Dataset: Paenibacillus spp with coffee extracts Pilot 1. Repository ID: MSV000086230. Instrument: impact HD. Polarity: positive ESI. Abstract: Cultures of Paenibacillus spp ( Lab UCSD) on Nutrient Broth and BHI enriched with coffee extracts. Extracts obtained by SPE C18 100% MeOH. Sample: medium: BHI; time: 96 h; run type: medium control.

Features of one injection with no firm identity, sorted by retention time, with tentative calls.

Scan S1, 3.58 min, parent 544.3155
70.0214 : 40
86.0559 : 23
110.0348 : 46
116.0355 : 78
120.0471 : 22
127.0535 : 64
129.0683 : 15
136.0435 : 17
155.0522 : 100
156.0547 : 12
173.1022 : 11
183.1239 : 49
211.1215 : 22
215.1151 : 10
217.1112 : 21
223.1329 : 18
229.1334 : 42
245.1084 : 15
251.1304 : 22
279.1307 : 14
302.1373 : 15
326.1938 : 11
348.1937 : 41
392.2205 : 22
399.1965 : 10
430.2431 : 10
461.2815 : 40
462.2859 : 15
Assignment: By mass alone: 127.0535 C10H7+, 110.0348 C4H4N3O+.

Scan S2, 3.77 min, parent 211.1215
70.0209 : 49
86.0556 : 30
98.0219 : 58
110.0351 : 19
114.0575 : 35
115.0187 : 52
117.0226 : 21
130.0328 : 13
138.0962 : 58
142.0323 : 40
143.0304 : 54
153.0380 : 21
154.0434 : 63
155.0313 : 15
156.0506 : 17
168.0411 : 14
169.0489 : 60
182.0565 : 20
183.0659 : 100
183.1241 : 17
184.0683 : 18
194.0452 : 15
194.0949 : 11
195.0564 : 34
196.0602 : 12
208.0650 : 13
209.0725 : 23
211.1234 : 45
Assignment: Losses from the precursor: NH3 to 194.0949.

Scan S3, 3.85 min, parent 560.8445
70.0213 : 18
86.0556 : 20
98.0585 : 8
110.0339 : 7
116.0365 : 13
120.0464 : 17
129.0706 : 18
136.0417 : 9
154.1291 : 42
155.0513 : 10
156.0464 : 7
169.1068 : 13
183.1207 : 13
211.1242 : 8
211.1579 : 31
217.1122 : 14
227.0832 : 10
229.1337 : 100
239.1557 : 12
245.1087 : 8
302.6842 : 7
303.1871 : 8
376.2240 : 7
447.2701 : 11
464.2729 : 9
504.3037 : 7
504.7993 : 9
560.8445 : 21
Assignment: By mass alone: 129.0706 C10H9+.

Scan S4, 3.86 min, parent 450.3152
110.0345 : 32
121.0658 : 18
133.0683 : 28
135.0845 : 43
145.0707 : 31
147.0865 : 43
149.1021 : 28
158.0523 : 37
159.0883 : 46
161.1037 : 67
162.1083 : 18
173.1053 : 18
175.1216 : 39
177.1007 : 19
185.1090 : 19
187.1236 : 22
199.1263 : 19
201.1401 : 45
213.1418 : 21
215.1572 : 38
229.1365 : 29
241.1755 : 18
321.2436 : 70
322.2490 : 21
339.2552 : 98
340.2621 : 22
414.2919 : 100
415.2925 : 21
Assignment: Losses from the precursor: 2 H2O to 414.2919. By mass alone: 110.0345 C4H4N3O+.

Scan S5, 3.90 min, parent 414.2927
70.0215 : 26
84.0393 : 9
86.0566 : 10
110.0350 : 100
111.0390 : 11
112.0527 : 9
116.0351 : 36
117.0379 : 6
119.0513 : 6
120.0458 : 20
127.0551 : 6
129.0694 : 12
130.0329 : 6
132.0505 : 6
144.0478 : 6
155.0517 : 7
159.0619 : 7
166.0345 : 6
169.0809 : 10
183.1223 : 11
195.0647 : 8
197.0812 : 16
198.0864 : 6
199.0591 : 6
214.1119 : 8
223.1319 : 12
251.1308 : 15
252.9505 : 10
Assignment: By mass alone: 129.0694 C10H9+, 110.0350 C4H4N3O+.

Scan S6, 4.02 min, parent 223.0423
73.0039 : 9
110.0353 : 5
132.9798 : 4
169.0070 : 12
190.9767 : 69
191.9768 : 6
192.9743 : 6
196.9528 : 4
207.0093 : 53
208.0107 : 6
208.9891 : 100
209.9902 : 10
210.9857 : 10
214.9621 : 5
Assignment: Likely inorganic or metal-containing ion. This scan alone may not settle the call. Estimated probability 0.71.

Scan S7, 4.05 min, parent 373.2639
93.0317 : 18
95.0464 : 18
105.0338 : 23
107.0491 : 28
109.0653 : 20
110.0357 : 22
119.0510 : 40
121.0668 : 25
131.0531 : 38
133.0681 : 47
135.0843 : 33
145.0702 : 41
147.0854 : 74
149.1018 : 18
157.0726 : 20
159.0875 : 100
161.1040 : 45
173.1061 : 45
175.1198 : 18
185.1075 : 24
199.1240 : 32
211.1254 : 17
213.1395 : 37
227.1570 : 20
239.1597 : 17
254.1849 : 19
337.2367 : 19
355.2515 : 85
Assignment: Losses from the precursor: H2O to 355.2515. By mass alone: 109.0653 C7H9O+, 107.0491 C7H7O+.

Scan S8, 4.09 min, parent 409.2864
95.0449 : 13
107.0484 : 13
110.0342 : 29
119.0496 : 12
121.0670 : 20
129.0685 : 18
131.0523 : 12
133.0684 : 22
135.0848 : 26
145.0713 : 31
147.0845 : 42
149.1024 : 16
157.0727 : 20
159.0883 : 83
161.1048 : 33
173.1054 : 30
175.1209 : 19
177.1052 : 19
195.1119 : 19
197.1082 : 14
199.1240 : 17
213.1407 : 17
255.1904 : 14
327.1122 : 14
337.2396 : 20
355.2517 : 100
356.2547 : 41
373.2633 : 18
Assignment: Losses from the precursor: 2 H2O to 373.2633. By mass alone: 110.0342 C4H4N3O+.

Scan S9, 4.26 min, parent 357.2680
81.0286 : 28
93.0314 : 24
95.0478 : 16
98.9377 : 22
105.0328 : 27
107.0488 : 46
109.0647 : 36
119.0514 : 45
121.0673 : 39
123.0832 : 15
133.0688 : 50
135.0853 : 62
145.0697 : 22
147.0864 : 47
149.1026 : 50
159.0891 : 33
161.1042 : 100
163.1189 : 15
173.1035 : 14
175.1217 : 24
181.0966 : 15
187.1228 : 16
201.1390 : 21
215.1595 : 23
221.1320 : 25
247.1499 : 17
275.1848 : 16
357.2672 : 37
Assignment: By mass alone: 109.0647 C7H9O+.

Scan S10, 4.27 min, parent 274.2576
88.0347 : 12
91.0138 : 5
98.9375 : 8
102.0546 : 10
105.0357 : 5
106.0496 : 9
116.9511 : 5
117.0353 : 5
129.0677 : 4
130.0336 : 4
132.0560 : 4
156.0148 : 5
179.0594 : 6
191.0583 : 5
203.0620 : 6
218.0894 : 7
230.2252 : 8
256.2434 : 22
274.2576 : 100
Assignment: Unknown.

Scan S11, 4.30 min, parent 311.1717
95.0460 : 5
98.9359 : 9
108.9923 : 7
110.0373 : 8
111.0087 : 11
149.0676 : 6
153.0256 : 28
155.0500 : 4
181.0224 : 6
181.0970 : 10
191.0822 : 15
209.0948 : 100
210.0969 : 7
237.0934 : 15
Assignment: Formula candidates: C14H23N4O4+, score 0.11.

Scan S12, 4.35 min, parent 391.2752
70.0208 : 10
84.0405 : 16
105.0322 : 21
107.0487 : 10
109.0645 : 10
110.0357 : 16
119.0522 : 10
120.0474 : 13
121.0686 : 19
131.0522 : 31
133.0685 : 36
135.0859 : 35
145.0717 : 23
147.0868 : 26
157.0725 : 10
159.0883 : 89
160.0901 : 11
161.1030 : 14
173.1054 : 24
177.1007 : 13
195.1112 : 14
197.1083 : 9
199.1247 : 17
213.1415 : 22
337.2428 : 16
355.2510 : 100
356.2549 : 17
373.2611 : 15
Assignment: Losses from the precursor: 3 H2O to 337.2428. Formula candidates: C18H39N4O3S+, score 0.57. Top candidate: [M+H]+ of C18H38N4O3S. Under C18H39N4O3S+: fragment formulas: 355.2510 C18H35N4OS+, 337.2428 C18H33N4S+, 213.1415 C11H21N2S+, 197.1083 C13H13N2+, 161.1030 C5H13N4O2+, 159.0883 C5H11N4O2+, 157.0725 C5H9N4O2+, 147.0868 C4H11N4O2+, 145.0717 C4H9N4O2+, 133.0685 C6H13OS+, 131.0522 C6H11OS+, 121.0686 C5H13OS+, 119.0522 C5H11OS+, 110.0357 C4H4N3O+, 109.0645 C7H9O+, 107.0487 C7H7O+.

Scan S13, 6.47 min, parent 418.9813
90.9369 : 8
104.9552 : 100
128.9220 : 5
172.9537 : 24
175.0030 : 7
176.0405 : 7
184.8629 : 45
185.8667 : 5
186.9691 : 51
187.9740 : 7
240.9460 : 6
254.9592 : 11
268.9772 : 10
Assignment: Likely inorganic or metal-containing ion. Estimated probability 0.80.

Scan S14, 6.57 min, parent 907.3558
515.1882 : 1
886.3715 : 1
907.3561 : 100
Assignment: Best ion formula, uncertain: C42H60NaO20+. This scan alone may not settle the call. Estimated probability 0.70.
Peak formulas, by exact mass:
  m/z 515.1882 C25H32NaO10+
  m/z 907.3561 C42H60NaO20+ (precursor)

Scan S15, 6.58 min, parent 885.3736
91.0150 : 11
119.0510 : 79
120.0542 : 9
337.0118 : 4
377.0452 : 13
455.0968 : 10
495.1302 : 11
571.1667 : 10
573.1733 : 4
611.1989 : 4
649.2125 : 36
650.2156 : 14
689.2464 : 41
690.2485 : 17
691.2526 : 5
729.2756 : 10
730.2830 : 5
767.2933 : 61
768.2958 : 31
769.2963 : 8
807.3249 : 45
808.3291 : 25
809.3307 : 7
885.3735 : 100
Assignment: Best ion formula, uncertain: C42H61O20+. This ion alone may not settle the call. Estimated probability 0.69.
Peak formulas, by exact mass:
  m/z 455.0968 C23H19O10+
  m/z 571.1667 C25H31O15+
  m/z 611.1989 C28H35O15+
  m/z 649.2125 C31H37O15+
  m/z 689.2464 C27H45O20+
  m/z 807.3249 C36H55O20+ (loss of C6H6)
  m/z 885.3735 C42H61O20+ (precursor)
